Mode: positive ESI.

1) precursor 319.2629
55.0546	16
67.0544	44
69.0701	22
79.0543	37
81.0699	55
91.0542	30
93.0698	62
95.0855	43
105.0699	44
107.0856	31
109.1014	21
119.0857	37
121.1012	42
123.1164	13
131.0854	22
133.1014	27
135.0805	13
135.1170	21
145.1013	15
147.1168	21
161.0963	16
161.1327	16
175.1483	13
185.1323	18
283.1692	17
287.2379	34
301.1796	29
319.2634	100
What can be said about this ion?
A weak lead: FA 20:3;O methyl ester, C21H36O3, [M+H-H2O]+. Observed at 0.2 min.
Peaks: 55.0546 C4H7+ | 67.0544 C5H7+ | 69.0701 C5H9+ | 79.0543 C6H7+ | 81.0699 C6H9+ | 91.0542 C7H7+ | 93.0698 C7H9+ | 95.0855 C7H11+ | 105.0699 C8H9+ | 107.0856 C8H11+ | 109.1014 C8H13+ | 119.0857 C9H11+ | 121.1012 C9H13+ | 123.1164 C9H15+ | 131.0854 C10H11+ | 133.1014 C10H13+ | 135.0805 C9H11O+ | 135.1170 C10H15+ | 145.1013 C11H13+ | 147.1168 C11H15+ | 161.0963 C11H13O+ | 161.1327 C12H17+ | 175.1483 C13H19+ | 287.2379 C20H31O+ | 319.2634 precursor

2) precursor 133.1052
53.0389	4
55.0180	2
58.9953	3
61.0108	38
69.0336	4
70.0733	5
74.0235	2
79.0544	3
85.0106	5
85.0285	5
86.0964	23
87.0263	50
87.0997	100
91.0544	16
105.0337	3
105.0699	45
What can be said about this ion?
Ion formula C6H14NO2+; adduct and structure open. What was isolated is the M+1 isotope of that ion. Observed at 0.2 min.

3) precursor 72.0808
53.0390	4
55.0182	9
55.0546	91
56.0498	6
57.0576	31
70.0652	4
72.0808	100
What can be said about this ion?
Ion C4H10N+, likely [M+H]+ of C4H9N; structure open. Observed at 0.2 min.
Peaks: 55.0546 C4H7+ | 56.0498 C3H6N+ | 72.0808 precursor
Possible structures (probability): Pyrrolidine, C1CCNC1 as [M+H]+ (0.24) | 1-amino-2-methylpropan-2-ol, CC(C)(O)CN as [M+H-H2O]+ (0.05) | not listed (0.71)

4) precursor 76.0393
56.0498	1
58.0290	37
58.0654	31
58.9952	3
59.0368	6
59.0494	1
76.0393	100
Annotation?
Ion C2H6NO2+, likely [M+H]+ of C2H5NO2; structure open. Observed at 0.2 min.
Peaks: 58.0290 C2H4NO+ | 76.0393 precursor
Possible structures for C2H5NO2 [M+H]+ (probability): aci-nitroethane, CC=[N+]([O-])O (0.22) | Acetohydroxamic acid, CC(=O)NO (0.11) | N-hydroxy-N-methylformamide, CN(O)C=O (0.04) | N-methoxymethanimine oxide, C=[N+]([O-])OC (0.03) | not listed (0.60)

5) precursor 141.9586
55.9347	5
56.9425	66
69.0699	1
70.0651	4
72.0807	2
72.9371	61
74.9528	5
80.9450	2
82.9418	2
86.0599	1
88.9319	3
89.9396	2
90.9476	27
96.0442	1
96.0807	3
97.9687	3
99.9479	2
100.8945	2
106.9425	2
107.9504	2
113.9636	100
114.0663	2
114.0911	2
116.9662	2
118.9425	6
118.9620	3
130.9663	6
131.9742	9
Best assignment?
Reads as inorganic or metal-containing ion. Observed at 0.2 min.

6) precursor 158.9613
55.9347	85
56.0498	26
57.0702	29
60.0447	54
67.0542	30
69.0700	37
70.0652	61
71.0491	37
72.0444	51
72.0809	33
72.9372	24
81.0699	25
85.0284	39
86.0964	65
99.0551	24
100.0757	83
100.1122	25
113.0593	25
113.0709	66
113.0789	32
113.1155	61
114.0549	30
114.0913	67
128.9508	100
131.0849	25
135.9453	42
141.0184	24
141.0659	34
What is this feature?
Likely iron adduct ion: FeC3H5NO3+. Observed at 0.2 min.

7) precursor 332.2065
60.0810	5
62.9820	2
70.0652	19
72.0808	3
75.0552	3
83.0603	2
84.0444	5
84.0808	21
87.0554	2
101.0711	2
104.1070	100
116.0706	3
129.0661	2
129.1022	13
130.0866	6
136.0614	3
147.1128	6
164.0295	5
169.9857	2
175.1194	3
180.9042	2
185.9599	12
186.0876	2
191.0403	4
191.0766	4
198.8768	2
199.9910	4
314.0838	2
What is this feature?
Tentative composition C16H30NO6+. This spectrum alone may not be enough to confirm it. Observed at 0.2 min.

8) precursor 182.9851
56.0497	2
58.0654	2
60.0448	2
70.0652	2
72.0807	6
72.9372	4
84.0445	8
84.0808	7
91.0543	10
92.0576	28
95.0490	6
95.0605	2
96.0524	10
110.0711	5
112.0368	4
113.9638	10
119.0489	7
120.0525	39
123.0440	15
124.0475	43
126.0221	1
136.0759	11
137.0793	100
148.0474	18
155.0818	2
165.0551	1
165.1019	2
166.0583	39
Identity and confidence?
Reads as inorganic or metal-containing ion. A better scan would help confirm this. Observed at 0.2 min.

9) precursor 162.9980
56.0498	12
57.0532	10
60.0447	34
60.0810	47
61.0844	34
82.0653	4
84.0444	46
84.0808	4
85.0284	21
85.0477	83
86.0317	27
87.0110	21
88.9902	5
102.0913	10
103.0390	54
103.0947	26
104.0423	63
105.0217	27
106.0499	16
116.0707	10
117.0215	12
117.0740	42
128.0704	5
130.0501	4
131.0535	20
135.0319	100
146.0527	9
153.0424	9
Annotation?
Not annotated. Observed at 0.2 min.

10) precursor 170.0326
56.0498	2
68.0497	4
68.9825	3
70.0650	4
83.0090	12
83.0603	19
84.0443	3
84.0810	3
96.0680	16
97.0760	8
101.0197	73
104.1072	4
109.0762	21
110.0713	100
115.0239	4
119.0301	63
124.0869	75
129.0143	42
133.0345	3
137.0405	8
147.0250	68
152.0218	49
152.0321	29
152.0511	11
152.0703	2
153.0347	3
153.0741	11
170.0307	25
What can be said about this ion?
Tentative composition C4H9KN3O2+. This ion alone may not settle the call. Some main peaks are unassigned, so the spectrum may be mixed. Observed at 0.3 min.

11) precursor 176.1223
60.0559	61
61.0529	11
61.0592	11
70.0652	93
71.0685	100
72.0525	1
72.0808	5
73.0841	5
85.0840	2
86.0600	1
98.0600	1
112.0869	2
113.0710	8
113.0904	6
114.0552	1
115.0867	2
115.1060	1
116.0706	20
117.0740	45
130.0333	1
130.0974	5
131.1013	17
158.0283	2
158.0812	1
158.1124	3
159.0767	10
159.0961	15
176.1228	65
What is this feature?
Ion formula C6H15N4O2+; adduct and structure open. What was isolated is the M+1 isotope of that ion. Observed at 0.3 min.

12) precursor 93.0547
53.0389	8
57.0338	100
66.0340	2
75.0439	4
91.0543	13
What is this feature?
Likely Glycerol, OCC(O)CO (C3H8O3, [M+H]+). Likely class: Organooxygen compounds. Observed at 0.3 min.
Peaks: 57.0338 C3H5O+ | 75.0439 C3H7O2+
Possible structures for C3H8O3 [M+H]+ (probability): Glycerol, OCC(O)CO (0.75) | not listed (0.25)

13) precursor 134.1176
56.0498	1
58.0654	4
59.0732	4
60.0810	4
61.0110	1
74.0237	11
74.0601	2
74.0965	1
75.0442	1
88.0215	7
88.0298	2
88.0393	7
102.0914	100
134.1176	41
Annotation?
Tentative composition C6H16NO2+. Observed at 0.3 min.
Peaks: 58.0654 C3H8N+ | 102.0914 C5H12NO+ | 134.1176 precursor

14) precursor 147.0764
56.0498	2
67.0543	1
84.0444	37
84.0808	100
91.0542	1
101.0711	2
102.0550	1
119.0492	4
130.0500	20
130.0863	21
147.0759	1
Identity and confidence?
Ion formula C5H11N2O3+; adduct and structure open. Observed at 0.3 min.

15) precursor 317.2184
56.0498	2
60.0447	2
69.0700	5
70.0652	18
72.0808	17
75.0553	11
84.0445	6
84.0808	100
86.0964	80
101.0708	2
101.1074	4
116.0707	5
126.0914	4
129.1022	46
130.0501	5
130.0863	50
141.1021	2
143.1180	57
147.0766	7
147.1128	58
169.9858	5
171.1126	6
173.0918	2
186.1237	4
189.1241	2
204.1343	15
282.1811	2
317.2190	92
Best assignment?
[M+H]+ of C14H28N4O4; a weak lead is isoleucylglycyllysine, CCC(C)C(N)C(=O)NCC(=O)NC(CCCCN)C(=O)O or something close to it. Likely class: Polypeptides. Observed at 0.3 min.
Peaks: 69.0700 C5H9+ | 70.0652 C4H8N+ | 72.0808 C4H10N+ | 75.0553 C2H7N2O+ | 84.0445 C4H6NO+ | 84.0808 C5H10N+ | 86.0964 C5H12N+ | 116.0707 C5H10NO2+ | 129.1022 C6H13N2O+ | 130.0501 C5H8NO3+ | 130.0863 C6H12NO2+ | 143.1180 C7H15N2O+ | 147.0766 C5H11N2O3+ | 147.1128 C6H15N2O2+ | 171.1126 C8H15N2O2+ | 204.1343 C8H18N3O3+ | 317.2190 precursor
Possible structures for C14H28N4O4 [M+H]+ (probability): leucylglycyllysine, CC(C)CC(N)C(=O)NCC(=O)NC(CCCCN)C(=O)O (0.09) | isoleucylglycyllysine, CCC(C)C(N)C(=O)NCC(=O)NC(CCCCN)C(=O)O (0.07) | glycylisoleucyllysine, CCC(C)C(NC(=O)CN)C(=O)NC(CCCCN)C(=O)O (0.04) | not listed (0.80)

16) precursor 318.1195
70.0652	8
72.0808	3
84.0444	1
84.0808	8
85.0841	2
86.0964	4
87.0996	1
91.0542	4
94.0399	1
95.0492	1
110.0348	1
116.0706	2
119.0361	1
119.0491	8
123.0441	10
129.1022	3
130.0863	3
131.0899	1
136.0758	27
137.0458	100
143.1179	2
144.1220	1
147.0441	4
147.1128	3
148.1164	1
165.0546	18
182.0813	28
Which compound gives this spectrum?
Candidate ion formulas, none certain: C14H16N5O4+ (98% of fragment height); C14H24NO3S2+ (87% of fragment height). The first would be C14H15N5O4 as [M+H]+. Assuming C14H16N5O4+: peaks explained: 182.0813 C9H12NO3+, 165.0546 C9H9O3+, 147.0441 C9H7O2+, 137.0458 C5H5N4O+, 136.0758 C8H10NO+, 123.0441 C7H7O2+, 119.0491 C8H7O+, 91.0542 C7H7+, 84.0808 C5H10N+, 70.0652 C4H8N+. Observed at 0.3 min.

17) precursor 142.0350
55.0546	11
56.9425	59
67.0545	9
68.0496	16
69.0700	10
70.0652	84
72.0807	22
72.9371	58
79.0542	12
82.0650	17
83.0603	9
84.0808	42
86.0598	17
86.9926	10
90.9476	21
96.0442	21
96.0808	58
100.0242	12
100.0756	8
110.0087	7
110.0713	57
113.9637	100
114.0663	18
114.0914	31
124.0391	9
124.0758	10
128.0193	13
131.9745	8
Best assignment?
Neutral losses: C2H2O to 100.0242. Observed at 0.3 min.

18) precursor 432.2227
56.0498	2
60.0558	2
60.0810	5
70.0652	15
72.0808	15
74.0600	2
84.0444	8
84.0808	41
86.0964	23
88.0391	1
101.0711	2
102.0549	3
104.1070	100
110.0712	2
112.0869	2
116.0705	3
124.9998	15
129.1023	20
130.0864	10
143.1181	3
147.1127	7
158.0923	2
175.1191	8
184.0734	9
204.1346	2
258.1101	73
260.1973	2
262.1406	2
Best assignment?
Low-mass fragments fit 147.1127 C6H15N2O2+, 130.0864 C6H12NO2+, 129.1023 C6H13N2O+, 104.1070 C5H14NO+, 86.0964 C5H12N+, 84.0808 C5H10N+, 84.0444 C4H6NO+, 72.0808 C4H10N+, 70.0652 C4H8N+, 60.0810 C3H10N+. Commonly read as 104.1070 (choline), 84.0808 (lysine or pipecolate immonium), 70.0652 (proline immonium), though other structures fit. Observed at 0.3 min.

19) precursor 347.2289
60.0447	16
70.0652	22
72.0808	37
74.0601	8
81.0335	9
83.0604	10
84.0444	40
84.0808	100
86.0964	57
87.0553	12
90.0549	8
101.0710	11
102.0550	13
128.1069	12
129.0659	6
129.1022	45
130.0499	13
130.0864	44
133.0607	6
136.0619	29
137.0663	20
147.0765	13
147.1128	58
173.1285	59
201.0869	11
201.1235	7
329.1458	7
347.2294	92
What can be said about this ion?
[M+H]+ of C15H30N4O5; a weak lead is serylisoleucyllysine, CCC(C)C(NC(=O)C(N)CO)C(=O)NC(CCCCN)C(=O)O or something close to it. Likely class: Polypeptides. Observed at 0.3 min.
Peaks: 60.0447 C2H6NO+ | 70.0652 C4H8N+ | 72.0808 C4H10N+ | 74.0601 C3H8NO+ | 81.0335 C5H5O+ | 83.0604 C4H7N2+ | 84.0444 C4H6NO+ | 84.0808 C5H10N+ | 86.0964 C5H12N+ | 87.0553 C3H7N2O+ | 90.0549 C3H8NO2+ | 101.0710 C4H9N2O+ | 102.0550 C4H8NO2+ | 128.1069 C7H14NO+ | 129.0659 C5H9N2O2+ | 129.1022 C6H13N2O+ | 130.0499 C5H8NO3+ | 130.0864 C6H12NO2+ | 133.0607 C4H9N2O3+ | 147.0765 C5H11N2O3+ | 147.1128 C6H15N2O2+ | 173.1285 C8H17N2O2+ | 201.0869 C8H13N2O4+ | 201.1235 C9H17N2O3+ | 347.2294 precursor
Possible structures for C15H30N4O5 [M+H]+ (probability): isoleucylseryllysine, CCC(C)C(N)C(=O)NC(CO)C(=O)NC(CCCCN)C(=O)O (0.13) | Leu-Ser-Lys, CC(C)CC(N)C(=O)NC(CO)C(=O)NC(CCCCN)C(=O)O (0.09) | serylisoleucyllysine, CCC(C)C(NC(=O)C(N)CO)C(=O)NC(CCCCN)C(=O)O (0.06) | serylleucyllysine, CC(C)CC(NC(=O)C(N)CO)C(=O)NC(CCCCN)C(=O)O (0.05) | not listed (0.67)

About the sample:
MS platform: Q Exactive
Study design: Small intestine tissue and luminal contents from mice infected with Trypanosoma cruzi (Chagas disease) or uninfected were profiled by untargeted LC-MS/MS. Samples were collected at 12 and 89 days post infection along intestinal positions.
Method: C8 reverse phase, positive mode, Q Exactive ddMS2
Run type: pooled QC
Data set: Mice GIMap Small-Intestine Positive
